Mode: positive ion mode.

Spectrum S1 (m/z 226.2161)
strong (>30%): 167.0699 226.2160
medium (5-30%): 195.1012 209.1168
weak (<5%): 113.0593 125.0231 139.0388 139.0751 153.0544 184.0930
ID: Best ion formula, uncertain: C14H28NO+. The call may need more than this one scan. Elutes at 4.1 min.

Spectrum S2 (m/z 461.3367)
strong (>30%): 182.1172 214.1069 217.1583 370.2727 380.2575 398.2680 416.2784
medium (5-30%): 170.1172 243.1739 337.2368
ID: Best ion formula, uncertain: C27H45N2O4+. (p = 0.68). Elutes at 6.5 min.
Annotated peaks: 170.1172 = C9H16NO2+; 182.1172 = C10H16NO2+; 214.1069 = C10H16NO4+; 217.1583 = C15H21O+; 243.1739 = C17H23O+; 337.2368 = C20H33O4+; 370.2727 = C24H36NO2+; 380.2575 = C25H34NO2+; 398.2680 = C25H36NO3+; 416.2784 = C25H38NO4+

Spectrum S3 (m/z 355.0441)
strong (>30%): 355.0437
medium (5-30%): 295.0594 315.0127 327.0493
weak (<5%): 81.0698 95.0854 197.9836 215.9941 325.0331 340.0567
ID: Best ion formula, uncertain: C18H11O8+. Elutes at 5.4 min.

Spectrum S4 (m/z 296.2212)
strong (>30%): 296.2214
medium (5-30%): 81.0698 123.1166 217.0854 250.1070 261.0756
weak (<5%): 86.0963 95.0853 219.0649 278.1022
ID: Best ion formula, uncertain: C17H30NO3+. Elutes at 3.5 min.

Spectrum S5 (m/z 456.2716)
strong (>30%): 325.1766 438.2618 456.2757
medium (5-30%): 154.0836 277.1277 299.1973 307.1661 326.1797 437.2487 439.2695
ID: Best ion formula, uncertain: C27H38NO5+. A better scan would help confirm this. Elutes at 5.5 min.

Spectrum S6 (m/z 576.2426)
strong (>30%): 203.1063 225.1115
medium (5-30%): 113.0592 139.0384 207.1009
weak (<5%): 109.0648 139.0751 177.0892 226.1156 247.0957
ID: Fragments with one fitting formula: 139.0384 C7H7O3+, 113.0592 C6H9O2+. Formula: undetermined. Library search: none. Elutes at 3.7 min.

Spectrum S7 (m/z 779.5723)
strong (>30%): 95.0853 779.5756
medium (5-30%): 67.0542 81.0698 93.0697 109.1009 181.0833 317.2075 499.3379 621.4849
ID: Fragments with one fitting formula: 109.1009 C8H13+, 95.0853 C7H11+, 93.0697 C7H9+, 81.0698 C6H9+, 67.0542 C5H7+. Formula: undetermined. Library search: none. Elutes at 11.8 min.

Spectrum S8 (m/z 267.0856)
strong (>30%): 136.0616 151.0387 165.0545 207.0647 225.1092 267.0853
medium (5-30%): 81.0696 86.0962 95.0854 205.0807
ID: Losses from the precursor: C2H4O2 to 207.0647. Fragments with one fitting formula: 136.0616 C5H6N5+, 95.0854 C7H11+, 86.0962 C5H12N+, 81.0696 C6H9+. Commonly read as 136.0616 (protonated adenine), 86.0962 (leucine or isoleucine immonium), though other structures fit. Formula: undetermined. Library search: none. Elutes at 2.2 min.

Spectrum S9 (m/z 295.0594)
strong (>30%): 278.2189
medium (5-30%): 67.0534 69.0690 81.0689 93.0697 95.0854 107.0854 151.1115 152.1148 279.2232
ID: Fragments with one fitting formula: 107.0854 C8H11+, 95.0854 C7H11+, 93.0697 C7H9+. Formula: undetermined. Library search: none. Elutes at 6.8 min.

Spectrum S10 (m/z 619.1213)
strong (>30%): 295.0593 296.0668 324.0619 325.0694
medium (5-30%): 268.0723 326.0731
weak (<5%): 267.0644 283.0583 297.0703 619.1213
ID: Formula candidates: C35H23O11+ (95% of fragment height). The first would be C35H22O11 as [M+H]+. Assuming C35H23O11+: fragments: 325.0694 C18H13O6+, 295.0593 C17H11O5+. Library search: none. Elutes at 6.0 min.

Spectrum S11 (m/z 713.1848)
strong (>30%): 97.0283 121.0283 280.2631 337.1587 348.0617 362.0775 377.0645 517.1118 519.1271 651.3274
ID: Fragments with one fitting formula: 97.0283 C5H5O2+. Formula: undetermined. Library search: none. Elutes at 5.4 min.

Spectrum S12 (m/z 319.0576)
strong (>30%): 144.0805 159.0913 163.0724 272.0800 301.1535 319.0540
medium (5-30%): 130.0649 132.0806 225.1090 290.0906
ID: Fragments with one fitting formula: 159.0913 C10H11N2+, 144.0805 C10H10N+, 132.0806 C9H10N+, 130.0649 C9H8N+. Commonly read as 159.0913 (tryptophan immonium), 130.0649 (indole methylene), though other structures fit. Formula: undetermined. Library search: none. Elutes at 3.3 min.

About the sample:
Organism or sample type: Alternaria
Instrument: Q Exactive
Material: fungal culture extract
Time: 3 weeks
Method: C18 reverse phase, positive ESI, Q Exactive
Extract: ethyl acetate
Study: Chemical and Genetic Fungal Diversity
MassIVE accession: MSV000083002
